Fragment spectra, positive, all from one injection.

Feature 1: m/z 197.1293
69.0432 [31],
70.0654 [54] C4H8N+,
72.0810 [263] C4H10N+,
73.0843 [151],
124.1124 [64] C8H14N+ (loss of C2H3NO2),
125.0713 [367] C6H9N2O+ (loss of C4H8O),
125.1157 [158],
136.0759 [56] C8H10NO+ (loss of C2H7NO),
141.1390 [60] C8H17N2+ (loss of C2O2),
142.1424 [140],
153.1025 [946] C8H13N2O+ (loss of C2H4O),
158.0030 [99],
163.0868 [62] C9H11N2O+ (loss of CH6O),
169.1340 [110] C9H17N2O+ (loss of CO),
170.1370 [1000],
171.1129 [49] C8H15N2O2+ (loss of C2H2),
176.0136 [51]
Annotation: Tentative composition C10H17N2O2+. (p = 0.69). Observed at 4.5 min.

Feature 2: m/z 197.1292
70.0654 [39],
72.0810 [63] C4H10N+,
73.0844 [37],
89.8829 [31],
108.8436 [31],
125.0713 [448] C6H9N2O+ (loss of C4H8O),
125.1158 [40],
135.0917 [38],
136.0759 [72] C8H10NO+ (loss of C2H7NO),
142.1422 [53],
153.0661 [118] C7H9N2O2+ (loss of C3H8),
153.1025 [1000] C8H13N2O+ (loss of C2H4O),
158.0030 [180],
162.0922 [38],
170.1372 [370],
176.0138 [93]
Annotation: Tentative composition C10H17N2O2+. (p = 0.69). Observed at 4.2 min.

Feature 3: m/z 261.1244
136.0759 [1000] C8H10NO+,
147.0443 [155] C9H7O2+,
155.0818 [138] C7H11N2O2+,
197.1284 [85],
233.1286 [504] C13H17N2O2+ (loss of CO)
Annotation: Ion C14H17N2O3+, likely [M+H]+ of C14H16N2O3; structure open. (p = 0.73). Observed at 4.1 min.
Chance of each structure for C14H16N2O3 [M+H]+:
cyclo(tyrosyl-prolyl), O=C1NC(Cc2ccc(O)cc2)C(=O)N2CCCC12, p=16%
something else, p=84%

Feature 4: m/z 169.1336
53.9851 [62],
54.0853 [61],
67.0008 [56],
71.0165 [66],
79.8972 [56],
87.9722 [51],
89.8815 [132],
93.8894 [59],
106.9230 [64],
124.1122 [1000] C8H14N+ (loss of CH3NO),
124.9285 [56],
126.9053 [56],
133.0767 [65],
141.1388 [647] C8H17N2+ (loss of CO),
160.9073 [62],
169.1338 [150] precursor
Annotation: Ion C9H17N2O+, likely [M+H]+ of C9H16N2O; structure open. This scan alone may not settle the call. (p = 0.79). Observed at 4.4 min.

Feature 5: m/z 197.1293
70.0652 [69] C4H8N+,
72.0809 [224] C4H10N+,
73.0843 [113],
89.8832 [36],
124.1120 [60] C8H14N+ (loss of C2H3NO2),
125.0711 [388] C6H9N2O+ (loss of C4H8O),
125.1156 [127],
136.0758 [47] C8H10NO+ (loss of C2H7NO),
141.1385 [39],
142.1420 [178],
153.0660 [76] C7H9N2O2+ (loss of C3H8),
153.1023 [866] C8H13N2O+ (loss of C2H4O),
158.0028 [65],
163.0865 [44] C9H11N2O+ (loss of CH6O),
169.1337 [119] C9H17N2O+ (loss of CO),
170.1368 [1000],
171.1401 [45],
176.0144 [46]
Annotation: Tentative composition C10H17N2O2+. (p = 0.69). Observed at 4.3 min.

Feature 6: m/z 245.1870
69.0701 [56] C5H9+,
86.0967 [978] C5H12N+,
130.0657 [83] C9H8N+,
132.1023 [200] C6H14NO2+,
181.0975 [53],
197.1284 [42] C10H17N2O2+ (loss of C2H8O),
198.1321 [193],
199.1808 [1000] C11H23N2O+ (loss of CH2O2),
202.2370 [31],
203.0820 [34]
Annotation: Tentatively Isoleucylisoleucine, CCC(C)C(N)C(=O)NC(C(=O)O)C(C)CC or a related isomer (C12H24N2O3, [M+H]+). (p = 0.50). Observed at 4.8 min.
Chance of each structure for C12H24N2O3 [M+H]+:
H-Leu-Ile-OH, CCC(C)C(NC(=O)C(N)CC(C)C)C(=O)O, p=7%
Isoleucylisoleucine, CCC(C)C(N)C(=O)NC(C(=O)O)C(C)CC, p=7%
Leucylleucine, CC(C)CC(N)C(=O)NC(CC(C)C)C(=O)O, p=5%
H-Ile-Leu-OH, CCC(C)C(N)C(=O)NC(CC(C)C)C(=O)O, p=4%
something else, p=77%

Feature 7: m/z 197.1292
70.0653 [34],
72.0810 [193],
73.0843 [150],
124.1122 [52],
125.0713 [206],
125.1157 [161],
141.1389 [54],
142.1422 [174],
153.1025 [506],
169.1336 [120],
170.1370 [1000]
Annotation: Tentative composition C10H17N2O2+. Some main peaks are unassigned, so the spectrum may be mixed. Observed at 4.5 min.

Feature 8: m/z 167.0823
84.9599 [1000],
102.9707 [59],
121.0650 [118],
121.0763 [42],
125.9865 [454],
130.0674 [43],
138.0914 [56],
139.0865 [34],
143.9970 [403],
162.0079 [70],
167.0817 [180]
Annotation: Tentative composition C8H11N2O2+. The call may need more than this one scan. Some main peaks are unassigned, so the spectrum may be mixed. Observed at 4.4 min.

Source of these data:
Organism: Pseudonocardia
Preparation in this study: Bacterial isolates cultured, extracted, and analysed by LC-MS on a Thermo Exactive mass spectrometer with Dionex UltiMate 3000 U-HPLC.
Strain: KRD181
Project: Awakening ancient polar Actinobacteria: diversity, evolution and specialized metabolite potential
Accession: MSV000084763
